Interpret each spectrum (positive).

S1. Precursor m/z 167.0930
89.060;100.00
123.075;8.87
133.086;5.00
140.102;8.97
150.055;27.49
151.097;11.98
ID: Ion formula C7H11N4O+; adduct and structure open. A better scan would help confirm this. Elutes at 5.1 min.

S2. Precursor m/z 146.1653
58.065;7.01 "C3H8N+ (C4H12N2 lost)"
72.081;100.00 "C4H10N+ (C3H10N2 lost)"
75.092;5.20 "C3H11N2+ (C4H9N lost)"
81.033;4.99
84.081;6.66
86.035;31.35
86.060;7.40
86.096;5.34 "C5H12N+ (C2H8N2 lost)"
98.096;8.45
100.076;7.24
111.044;4.32
112.112;26.66
116.107;4.10
123.965;5.94
128.071;4.42
129.139;9.06 "C7H17N2+ (NH3 lost)"
146.165;8.05 "precursor"
ID: [M+H]+ of C7H19N3; probably spermidine, NCCCCNCCCN or a near isomer. (p = 0.90). Elutes at 5.1 min.
Structure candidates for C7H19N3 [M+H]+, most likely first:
  spermidine, NCCCCNCCCN (45%)
  not listed (55%)

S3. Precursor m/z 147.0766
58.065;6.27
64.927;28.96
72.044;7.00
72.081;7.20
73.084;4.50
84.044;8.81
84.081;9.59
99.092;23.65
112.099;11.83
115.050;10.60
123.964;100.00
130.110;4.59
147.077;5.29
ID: Likely formula C5H10N2O3 ([M+H]+, ion C5H11N2O3+). Some main peaks are unassigned, so the spectrum may be mixed. Elutes at 5.1 min.

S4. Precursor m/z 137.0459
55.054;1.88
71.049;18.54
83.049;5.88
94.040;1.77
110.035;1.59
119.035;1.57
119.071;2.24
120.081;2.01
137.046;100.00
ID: Ion formula C5H5N4O+; adduct and structure open. A better scan would help confirm this. Elutes at 5.5 min.

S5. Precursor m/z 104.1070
56.050;9.65 "C3H6N+ (C2H8O lost)"
58.065;79.64 "C3H8N+ (C2H6O lost)"
60.081;14.71 "C3H10N+ (C2H4O lost)"
69.033;9.01
86.060;30.47
87.044;29.35
87.063;7.31
100.966;3.67
102.052;4.21
104.107;100.00 "precursor"
ID: [M]+ of C5H14NO; probably Choline, C[N+](C)(C)CCO or a near isomer. Class: Organonitrogen compounds. (p = 0.79). Elutes at 5.6 min.
Structure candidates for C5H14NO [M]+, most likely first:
  Choline, C[N+](C)(C)CCO (47%)
  not listed (53%)

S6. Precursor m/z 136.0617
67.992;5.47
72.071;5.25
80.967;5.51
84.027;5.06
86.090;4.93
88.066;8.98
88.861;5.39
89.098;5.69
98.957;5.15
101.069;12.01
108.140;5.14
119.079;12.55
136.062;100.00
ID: Ion formula probably C5H6N5+. Elutes at 5.8 min.

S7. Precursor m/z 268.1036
89.060;4.91 "C4H9O2+ (C6H5N5O2 lost)"
114.066;24.85 "C4H8N3O+ (C6H6N2O3 lost)"
127.076;15.97 "C7H11O2+ (C3H3N5O2 lost)"
136.062;100.00 "C5H6N5+ (C5H8O4 lost)"
ID: [M+H]+ of C10H13N5O4; a weak lead is Adenosine, Nc1ncnc2c1ncn2C1OC(CO)C(O)C1O or something close to it. (p = 0.53). Elutes at 5.9 min.
Structure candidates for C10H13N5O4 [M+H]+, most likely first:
  Adenosine, Nc1ncnc2c1ncn2C1OC(CO)C(O)C1O (30%)
  not listed (70%)

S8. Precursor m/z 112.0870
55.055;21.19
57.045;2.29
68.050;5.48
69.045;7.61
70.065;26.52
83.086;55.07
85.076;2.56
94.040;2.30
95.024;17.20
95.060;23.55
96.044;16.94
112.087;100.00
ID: Likely formula C5H9N3 ([M+H]+, ion C5H10N3+). Elutes at 6.0 min.

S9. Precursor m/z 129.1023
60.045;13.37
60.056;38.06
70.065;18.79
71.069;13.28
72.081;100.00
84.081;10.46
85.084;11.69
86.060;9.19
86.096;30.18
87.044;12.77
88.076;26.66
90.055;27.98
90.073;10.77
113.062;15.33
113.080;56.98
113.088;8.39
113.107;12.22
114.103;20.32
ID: Likely formula C6H12N2O ([M+H]+, ion C6H13N2O+). Elutes at 6.1 min.

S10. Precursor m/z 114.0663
69.070;3.42
71.086;1.12
77.111;1.03
78.902;0.95
79.054;6.27
86.071;15.91 "C3H8N3+ (CO lost)"
96.081;3.45
97.065;1.67
114.066;100.00 "precursor"
ID: Tentatively Creatinine, CN1CC(=O)NC1=N (C4H7N3O, [M+H]+). A better scan would help confirm this. (p = 0.63). Elutes at 6.2 min.
Structure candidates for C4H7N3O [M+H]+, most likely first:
  Creatinine, CN1CC(=O)NC1=N (63%)
  not listed (37%)

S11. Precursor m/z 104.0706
56.050;6.01 "C3H6N+ (CH4O2 lost)"
58.065;100.00 "C3H8N+ (CH2O2 lost)"
60.081;20.63 "C3H10N+ (CO2 lost)"
62.060;4.79 "C2H8NO+ (C2H2O lost)"
69.034;20.16 "C4H5O+ (H2O + NH3 lost)"
71.073;6.79
86.060;45.01 "C4H8NO+ (H2O lost)"
86.096;54.13
87.044;70.22 "C4H7O2+ (NH3 lost)"
104.071;24.64 "precursor"
ID: [M+H]+ of C4H9NO2, probably gamma-Aminobutyric acid, NCCCC(=O)O. Class: Carboxylic acids and derivatives. (p = 0.80). Elutes at 6.3 min.
Structure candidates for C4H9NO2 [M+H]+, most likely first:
  gamma-Aminobutyric acid, NCCCC(=O)O (80%)
  not listed (20%)

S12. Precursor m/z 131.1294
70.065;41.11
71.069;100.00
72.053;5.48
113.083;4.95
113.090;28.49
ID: Ion formula C5H15N4+; adduct and structure open. Some main peaks are unassigned, so the spectrum may be mixed. Elutes at 6.3 min.

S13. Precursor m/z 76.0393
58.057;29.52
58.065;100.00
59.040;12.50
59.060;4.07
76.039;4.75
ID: Ion formula probably C2H6NO2+. Some main peaks are unassigned, so the spectrum may be mixed. Elutes at 6.5 min.

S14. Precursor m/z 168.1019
89.060;100.00
110.060;16.86 "C6H8NO+ (C3H6O lost)"
120.081;53.47 "C8H10N+ (CH4O2 lost)"
121.084;14.20
122.088;44.36
150.056;10.27
151.097;13.94
168.102;22.58 "precursor"
ID: Ion formula probably C9H14NO2+. This spectrum alone may not be enough to confirm it. (p = 0.84). Elutes at 6.6 min.

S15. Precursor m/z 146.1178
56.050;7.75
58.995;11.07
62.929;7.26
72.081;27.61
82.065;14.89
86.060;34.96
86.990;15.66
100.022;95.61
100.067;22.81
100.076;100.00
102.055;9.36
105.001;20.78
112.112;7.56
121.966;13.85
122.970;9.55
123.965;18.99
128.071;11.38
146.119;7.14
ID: Ion formula C7H16NO2+; adduct and structure open. Elutes at 6.6 min.

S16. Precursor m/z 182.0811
83.085;9.29 "C6H11+ (C3HNO3 lost)"
87.044;8.74 "C4H7O2+ (C5H5NO lost)"
89.060;8.28 "C4H9O2+ (C5H3NO lost)"
91.054;12.56 "C7H7+ (C2H5NO3 lost)"
93.070;7.47 "C7H9+ (C2H3NO3 lost)"
100.112;7.94
103.039;26.90 "C4H7O3+ (C5H5N lost)"
119.049;23.77 "C8H7O+ (CH5NO2 lost)"
119.071;7.90
123.044;33.03 "C7H7O2+ (C2H5NO lost)"
136.076;100.00 "C8H10NO+ (CH2O2 lost)"
136.087;15.17
138.094;7.59
147.044;13.01 "C9H7O2+ (H2O + NH3 lost)"
154.086;52.15 "C8H12NO2+ (CO lost)"
164.071;10.38 "C9H10NO2+ (H2O lost)"
165.055;14.09 "C9H9O3+ (NH3 lost)"
182.082;63.96 "precursor"
ID: Likely formula C9H11NO3 ([M+H]+, ion C9H12NO3+). (p = 0.75). Elutes at 6.8 min.
Structure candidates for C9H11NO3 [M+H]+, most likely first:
  Tyrosine, NC(Cc1ccc(O)cc1)C(=O)O (18%)
  not listed (82%)

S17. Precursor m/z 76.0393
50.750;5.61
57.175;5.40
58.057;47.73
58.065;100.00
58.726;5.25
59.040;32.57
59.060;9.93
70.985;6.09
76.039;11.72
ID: Ion formula C2H6NO2+; adduct and structure open. Some main peaks are unassigned, so the spectrum may be mixed. Elutes at 6.8 min.

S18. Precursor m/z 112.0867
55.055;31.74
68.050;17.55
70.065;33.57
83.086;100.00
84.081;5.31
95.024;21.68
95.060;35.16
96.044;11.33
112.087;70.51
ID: Likely formula C5H9N3 ([M+H]+, ion C5H10N3+). Elutes at 6.9 min.

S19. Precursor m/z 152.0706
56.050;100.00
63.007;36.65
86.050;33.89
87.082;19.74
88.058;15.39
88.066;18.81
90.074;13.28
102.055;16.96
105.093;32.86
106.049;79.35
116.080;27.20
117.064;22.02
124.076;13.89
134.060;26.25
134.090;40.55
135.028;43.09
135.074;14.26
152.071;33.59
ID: Likely formula C8H9NO2 ([M+H]+, ion C8H10NO2+). Some main peaks are unassigned, so the spectrum may be mixed. Elutes at 6.9 min.

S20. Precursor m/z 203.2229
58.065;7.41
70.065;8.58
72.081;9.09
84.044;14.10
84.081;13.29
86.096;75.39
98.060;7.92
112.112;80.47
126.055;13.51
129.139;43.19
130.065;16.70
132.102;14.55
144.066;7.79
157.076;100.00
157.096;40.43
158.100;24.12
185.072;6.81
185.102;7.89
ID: Ion formula probably C10H27N4+. This spectrum alone may not be enough to confirm it. Some main peaks are unassigned, so the spectrum may be mixed. Elutes at 6.9 min.

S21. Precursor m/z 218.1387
60.081;11.66 "C3H10N+ (C7H10O4 lost)"
72.045;15.67 "C3H6NO+ (C7H14O3 lost)"
85.028;90.33 "C4H5O2+ (C6H15NO2 lost)"
85.065;12.46 "C5H9O+ (C5H11NO3 lost)"
86.032;42.85
87.032;48.00
90.055;92.14 "C3H8NO2+ (C7H12O2 lost)"
98.024;11.98 "C4H4NO2+ (C6H16O2 lost)"
103.075;9.89 "C5H11O2+ (C5H9NO2 lost)"
105.061;17.64
106.068;11.62
116.034;13.44 "C4H6NO3+ (C6H14O lost)"
118.068;12.94
124.076;19.75 "C7H10NO+ (C3H10O3 lost)"
130.114;26.46
174.131;100.00
184.097;11.96 "C9H14NO3+ (CH6O lost)"
202.107;13.48 "C9H16NO4+ (CH4 lost)"
ID: Ion formula C10H20NO4+; adduct and structure open. (p = 1.00). Elutes at 7.0 min.

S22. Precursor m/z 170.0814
70.065;4.05 "C4H8N+ (C4H4O3 lost)"
111.092;10.41
124.076;4.19 "C7H10NO+ (CH2O2 lost)"
134.060;35.18 "C8H8NO+ (2 H2O lost)"
152.071;100.00 "C8H10NO2+ (H2O lost)"
152.101;7.76
170.079;7.08
ID: Tentatively pyridoxine, Cc1ncc(CO)c(CO)c1O (C8H11NO3, [M+H]+). (p = 0.57). Elutes at 7.1 min.
Structure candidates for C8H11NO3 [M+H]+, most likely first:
  pyridoxine, Cc1ncc(CO)c(CO)c1O (57%)
  not listed (43%)

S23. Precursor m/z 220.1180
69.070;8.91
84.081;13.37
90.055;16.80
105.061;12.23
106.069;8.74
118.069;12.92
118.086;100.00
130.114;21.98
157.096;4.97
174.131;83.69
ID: [M+H]+ of C9H17NO5; probably pantothenic acid, CC(C)(CO)C(O)C(=O)NCCC(=O)O or a near isomer. Some main peaks are unassigned, so the spectrum may be mixed. Elutes at 7.2 min.

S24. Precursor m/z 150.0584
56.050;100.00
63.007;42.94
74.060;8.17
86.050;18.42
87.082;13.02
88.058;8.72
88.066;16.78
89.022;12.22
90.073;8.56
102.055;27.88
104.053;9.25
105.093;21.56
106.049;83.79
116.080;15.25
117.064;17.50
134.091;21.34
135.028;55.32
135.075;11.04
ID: Tentatively Methionine, CSCCC(N)C(=O)O (C5H11NO2S, [M+H]+). Some main peaks are unassigned, so the spectrum may be mixed. Elutes at 7.3 min.

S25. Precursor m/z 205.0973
60.081;10.45
61.084;4.44
85.028;100.00 "C4H5O2+ (C7H8N2 lost)"
86.032;68.46
118.065;6.82 "C8H8N+ (piece *c1c[nH]c2ccccc12)"
144.081;10.96 "C10H10N+ (CH3NO2 lost)"
145.105;4.21
146.061;59.38 "C9H8NO+ (C2H5NO lost)"
146.081;8.76
159.092;4.66 "C10H11N2+ tryptophan immonium"
169.107;6.19
188.071;27.32 "C11H10NO2+ (NH3 lost)"
ID: [M+H]+ of C11H12N2O2, probably Tryptophan, NC(Cc1c[nH]c2ccccc12)C(=O)O. (p = 0.86). Elutes at 7.3 min.
Structure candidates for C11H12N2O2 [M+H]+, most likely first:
  Tryptophan, NC(Cc1c[nH]c2ccccc12)C(=O)O (86%)
  not listed (14%)

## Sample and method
Source: Mus musculus
Mass spectrometer: Q Exactive
Study design: Metabolomics of mouse bone marrow-derived macrophages grown with fully carbon-13 labeled glucose, in a study of hexokinase.
This injection: material: bone marrow-derived macrophages; method: Q Exactive; 13C6-glucose labelling
Project: Hexokinase BMDM Metabolomics fully labeled carbon glucose
MassIVE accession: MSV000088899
